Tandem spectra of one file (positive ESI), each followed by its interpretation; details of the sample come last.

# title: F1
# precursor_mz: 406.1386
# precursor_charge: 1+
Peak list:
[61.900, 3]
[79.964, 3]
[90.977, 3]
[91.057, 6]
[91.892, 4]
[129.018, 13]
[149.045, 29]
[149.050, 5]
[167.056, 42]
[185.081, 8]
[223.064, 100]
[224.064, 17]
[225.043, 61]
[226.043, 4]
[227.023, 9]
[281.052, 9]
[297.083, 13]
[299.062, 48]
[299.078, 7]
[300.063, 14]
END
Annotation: Reads as siloxane background ion. Estimated probability 0.95. Observed at 5.6 min.

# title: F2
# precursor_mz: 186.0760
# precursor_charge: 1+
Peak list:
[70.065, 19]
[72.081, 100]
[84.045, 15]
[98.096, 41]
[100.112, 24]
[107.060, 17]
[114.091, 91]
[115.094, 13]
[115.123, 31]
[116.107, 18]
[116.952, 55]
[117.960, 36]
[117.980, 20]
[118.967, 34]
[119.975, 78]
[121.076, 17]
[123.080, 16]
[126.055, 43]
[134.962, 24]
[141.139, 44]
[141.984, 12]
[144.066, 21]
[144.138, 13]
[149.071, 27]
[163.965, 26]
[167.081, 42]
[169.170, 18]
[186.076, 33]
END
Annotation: Tentative composition C8H12NO4+. Much of the strong signal is not assigned to this ion. Observed at 5.8 min.

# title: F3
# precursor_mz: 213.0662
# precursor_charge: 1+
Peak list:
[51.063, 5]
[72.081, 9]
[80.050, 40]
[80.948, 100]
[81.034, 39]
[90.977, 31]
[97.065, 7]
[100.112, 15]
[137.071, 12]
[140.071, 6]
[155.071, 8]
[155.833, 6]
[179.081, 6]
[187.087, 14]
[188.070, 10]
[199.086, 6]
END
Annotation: By mass alone: 80.050 C5H6N+. Observed at 5.0 min.

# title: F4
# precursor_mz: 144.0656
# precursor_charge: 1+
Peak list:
[53.039, 4] C4H5+ loss of C2H5NO3
[55.055, 5] C4H7+ loss of C2H3NO3
[57.034, 5] C3H5O+ loss of C3H5NO2
[60.045, 4] C2H6NO+ loss of C4H4O2
[69.034, 4] C4H5O+ loss of C2H5NO2
[70.065, 7] C4H8N+ loss of C2H2O3
[71.049, 26] C4H7O+ loss of C2H3NO2
[72.081, 6] C4H10N+ loss of C2O3
[81.034, 14] C5H5O+ loss of CH5NO2
[84.045, 16] C4H6NO+ loss of C2H4O2
[84.960, 100]
[85.029, 17] C4H5O2+ loss of C2H5NO
[96.044, 6] C5H6NO+ loss of CH4O2
[97.029, 7] C5H5O2+ loss of CH5NO
[98.060, 38] C5H8NO+ loss of CH2O2
[98.096, 4]
[99.044, 90] C5H7O2+ loss of CH3NO
[100.112, 30]
[102.055, 5] C4H8NO2+ loss of C2H2O
[102.970, 13]
[109.028, 9] C6H5O2+ loss of H2O + NH3
[114.115, 10]
[116.972, 6]
[120.981, 4]
[125.023, 17]
[126.055, 15] C6H8NO2+ loss of H2O
[127.039, 32] C6H7O3+ loss of NH3
[144.066, 58] C6H10NO3+ precursor
END
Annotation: Ion formula C6H10NO3+; adduct and structure open. Estimated probability 0.98. Observed at 9.8 min.

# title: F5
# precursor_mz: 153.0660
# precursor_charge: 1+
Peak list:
[58.066, 8]
[59.073, 8]
[68.050, 6] C4H6N+ loss of C3H3NO2
[80.050, 18] C5H6N+ loss of C2H3NO2
[81.034, 8] C5H5O+ loss of C2H4N2O
[83.049, 3]
[96.081, 4]
[98.060, 4]
[102.022, 3]
[107.060, 14] C6H7N2+ loss of CH2O2
[108.044, 100] C6H6NO+ loss of CH3NO
[108.081, 8]
[109.028, 5] C6H5O2+ loss of CH4N2
[109.048, 4]
[110.060, 2]
[111.055, 2]
[112.076, 2]
[125.071, 37] C6H9N2O+ loss of CO
[126.055, 65] C6H8NO2+ loss of HCN
[130.017, 6]
[135.055, 4] C7H7N2O+ loss of H2O
[135.092, 7]
[136.076, 13]
[153.066, 11] C7H9N2O2+ precursor
END
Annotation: Ion C7H9N2O2+, likely [M+H]+ of C7H8N2O2; structure open. Estimated probability 0.85. Observed at 9.4 min.

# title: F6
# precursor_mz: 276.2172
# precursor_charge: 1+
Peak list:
[67.055, 11] C5H7+
[81.070, 5] C6H9+
[89.060, 88]
[90.063, 7]
[91.892, 4]
[107.070, 6] C4H11O3+
[109.101, 9] C8H13+
[123.117, 5] C9H15+
[133.086, 28]
[151.097, 100] C6H15O4+
[152.100, 5]
[198.158, 4]
END
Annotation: Tentative composition C14H30NO4+. Estimated probability 0.83. Observed at 3.9 min.
Chance of each structure for C14H26O4 [M+NH4]+: 2-[2-(2-octa-2,7-dienoxyethoxy)ethoxy]ethanol, C=CCCCC=CCOCCOCCOCCO 0.17; not listed 0.83

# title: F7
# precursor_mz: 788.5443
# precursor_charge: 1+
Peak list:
[60.081, 4]
[67.055, 2]
[81.070, 3]
[86.097, 16] C5H12N+
[95.086, 3]
[125.000, 7] C2H6O4P+
[184.073, 100] C5H15NO4P+
[185.077, 12]
END
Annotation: Likely the lipid PS 36:2 (C42H78NO10P, [M+H]+). Estimated probability 0.86. Observed at 6.9 min.

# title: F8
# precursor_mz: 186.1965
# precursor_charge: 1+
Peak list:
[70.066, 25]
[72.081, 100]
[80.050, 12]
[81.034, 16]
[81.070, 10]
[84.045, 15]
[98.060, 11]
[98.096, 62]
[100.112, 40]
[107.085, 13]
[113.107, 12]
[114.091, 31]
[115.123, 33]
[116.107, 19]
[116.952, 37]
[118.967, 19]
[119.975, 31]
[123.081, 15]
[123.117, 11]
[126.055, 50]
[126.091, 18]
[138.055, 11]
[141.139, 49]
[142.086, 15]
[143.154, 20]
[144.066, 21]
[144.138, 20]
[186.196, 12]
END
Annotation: Ion C10H24N3+, likely [M+H]+ of C10H23N3; structure open. Observed at 4.0 min.

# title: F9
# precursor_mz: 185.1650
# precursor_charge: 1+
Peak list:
[70.065, 19] C4H8N+
[72.081, 100] C4H10N+
[84.045, 9] C4H6NO+
[84.960, 50]
[96.081, 16] C6H10N+ loss of C4H11NO
[97.076, 9] C5H9N2+ loss of C5H12O
[98.097, 35] C6H12N+ loss of C4H9NO
[107.061, 16]
[112.099, 10]
[113.107, 72] C6H13N2+ loss of C4H8O
[114.091, 45] C6H12NO+ loss of C4H9N
[114.956, 16]
[115.123, 16] C6H15N2+ loss of C4H6O
[115.964, 10]
[116.972, 15]
[117.980, 17]
[119.975, 8]
[121.076, 17]
[126.055, 29]
[132.967, 8]
[137.071, 11]
[141.139, 60] C8H17N2+ loss of C2H4O
[144.066, 12]
[149.071, 52]
[161.970, 11]
[162.007, 11]
[167.082, 38]
[185.165, 10] C10H21N2O+ precursor
END
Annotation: Tentative composition C10H21N2O+. Estimated probability 0.81. Observed at 3.8 min.

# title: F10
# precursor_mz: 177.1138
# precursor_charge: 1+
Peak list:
[56.014, 13]
[58.066, 3]
[59.061, 3]
[68.050, 8] C4H6N+
[69.045, 3]
[70.065, 2]
[81.045, 3]
[95.060, 28] C5H7N2+ loss of C4H6N2
[96.056, 9] C4H6N3+ loss of C5H7N
[97.040, 14]
[97.076, 4]
[109.076, 3]
[110.071, 10] C5H8N3+ loss of C4H5N
[111.092, 4]
[112.087, 3]
[120.056, 6] C6H6N3+ loss of C3H7N
[122.072, 2]
[124.087, 4] C6H10N3+ loss of C3H3N
[136.087, 13] C7H10N3+ loss of C2H3N
[137.082, 100] C6H9N4+ loss of C3H4
[138.066, 5]
[138.086, 5]
[138.103, 6] C7H12N3+ loss of C2HN
[151.098, 3]
[161.082, 22] C8H9N4+ loss of CH4
[162.103, 5]
[163.098, 2]
[177.114, 4] C9H13N4+ precursor
END
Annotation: Tentative composition C9H13N4+. The call may need more than this one scan. Estimated probability 0.75. Observed at 7.9 min.

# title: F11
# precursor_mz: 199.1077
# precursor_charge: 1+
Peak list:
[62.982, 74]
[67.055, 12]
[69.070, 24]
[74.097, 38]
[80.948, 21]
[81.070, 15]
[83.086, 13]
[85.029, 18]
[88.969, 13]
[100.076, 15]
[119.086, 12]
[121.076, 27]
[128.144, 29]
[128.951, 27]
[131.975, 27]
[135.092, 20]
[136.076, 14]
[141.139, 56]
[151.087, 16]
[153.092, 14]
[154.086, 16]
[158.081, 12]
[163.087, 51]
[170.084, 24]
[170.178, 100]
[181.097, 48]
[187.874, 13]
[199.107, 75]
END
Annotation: Tentative composition C9H15N2O3+. Observed at 4.7 min.

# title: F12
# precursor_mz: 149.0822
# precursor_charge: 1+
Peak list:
[67.029, 100] C3H3N2+ loss of C4H6N2
[68.033, 2]
[68.050, 5] C4H6N+ loss of C3H3N3
[81.045, 2]
[107.060, 4]
[108.044, 7]
[108.068, 28] C6H8N2+•
[109.076, 4] C6H9N2+ loss of CN2
[110.071, 3]
[110.084, 2]
[111.079, 3]
[122.071, 11] C6H8N3+ loss of HCN
[126.055, 6]
[140.082, 3]
[149.082, 10] C7H9N4+ precursor
END
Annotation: Ion C7H9N4+, likely [M+H]+ of C7H8N4; structure open. Estimated probability 0.86. Observed at 7.6 min.
Chance of each structure for C7H8N4 [M+H]+: (2,6-dimethylpyrimidin-4-yl)cyanamide, Cc1cc(NC#N)nc(C)n1 0.14; 5,7-dimethyl-[1,2,4]triazolo[1,5-a]pyrimidine, Cc1cc(C)n2ncnc2n1 0.10; 5,7-dimethyl-[1,2,4]triazolo[4,3-c]pyrimidine, Cc1cc2nncn2c(C)n1 0.05; 5,7-Dimethyl-[1,2,4]triazolo[4,3-a]pyrimidine, Cc1cc(C)n2cnnc2n1 0.03; not listed 0.68

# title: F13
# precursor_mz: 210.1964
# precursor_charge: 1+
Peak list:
[63.000, 3]
[70.033, 3]
[72.081, 10] C4H10N+
[89.060, 4]
[91.891, 3]
[91.893, 5]
[96.081, 7] C6H10N+
[97.076, 6] C5H9N2+
[98.089, 5]
[98.097, 9] C6H12N+
[100.112, 14] C6H14N+
[111.044, 8]
[111.092, 9] C6H11N2+ loss of C6H13N
[113.863, 4]
[123.080, 6]
[125.107, 5] C7H13N2+ loss of C5H11N
[126.128, 6] C8H16N+ loss of C4H8N2
[133.101, 4]
[135.919, 4]
[139.123, 100] C8H15N2+ loss of C4H9N
[140.126, 9]
[141.139, 5] C8H17N2+ loss of C4H7N
[153.091, 7]
[167.154, 34] C10H19N2+ loss of C2H5N
[168.077, 5]
[168.158, 6]
[193.097, 5]
[210.196, 6] C12H24N3+ precursor
END
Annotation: Tentative composition C12H24N3+. Estimated probability 0.89. Observed at 6.8 min.

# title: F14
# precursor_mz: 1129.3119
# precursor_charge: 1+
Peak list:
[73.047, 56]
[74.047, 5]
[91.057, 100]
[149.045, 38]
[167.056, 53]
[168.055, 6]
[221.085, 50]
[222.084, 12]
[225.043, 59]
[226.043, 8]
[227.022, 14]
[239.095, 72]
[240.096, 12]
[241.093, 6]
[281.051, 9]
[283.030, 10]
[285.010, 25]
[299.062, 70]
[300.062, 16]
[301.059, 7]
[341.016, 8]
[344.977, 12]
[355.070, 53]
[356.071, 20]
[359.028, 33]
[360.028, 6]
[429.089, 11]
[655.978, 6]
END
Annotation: Reads as siloxane background ion. Estimated probability 0.95. Observed at 7.8 min.

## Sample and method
MS platform: Q Exactive
Method: no injection blank
Run type: blank
